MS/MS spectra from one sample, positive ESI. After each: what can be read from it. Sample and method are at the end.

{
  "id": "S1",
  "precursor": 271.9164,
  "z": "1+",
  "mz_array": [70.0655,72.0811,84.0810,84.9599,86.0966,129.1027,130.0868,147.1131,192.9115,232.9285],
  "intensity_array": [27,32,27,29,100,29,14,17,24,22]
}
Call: Reads as inorganic or metal-containing ion. A better scan would help confirm this. RT = 83 s

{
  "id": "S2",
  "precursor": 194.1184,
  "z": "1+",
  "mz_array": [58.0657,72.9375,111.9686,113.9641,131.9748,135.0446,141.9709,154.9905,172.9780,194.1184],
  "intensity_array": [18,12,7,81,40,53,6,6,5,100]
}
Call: C11H16NO2+; most likely C11H15NO2 as [M+H]+. No structure assigned. RT = 84 s

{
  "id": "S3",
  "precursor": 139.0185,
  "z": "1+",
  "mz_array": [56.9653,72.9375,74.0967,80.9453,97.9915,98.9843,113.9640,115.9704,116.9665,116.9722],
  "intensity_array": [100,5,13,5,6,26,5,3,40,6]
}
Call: Likely calcium adduct ion: CaC4H7N2O+. RT = 83 s

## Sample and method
Species: Mus musculus
Mass spectrometer: Q-Exactive
Study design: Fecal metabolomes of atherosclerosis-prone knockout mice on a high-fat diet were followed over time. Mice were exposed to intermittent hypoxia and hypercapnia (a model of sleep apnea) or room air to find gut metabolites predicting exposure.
Material: feces
Dataset: assorted dataset
Keywords: hypoxia atherosclerosis sleep apnea
Accession: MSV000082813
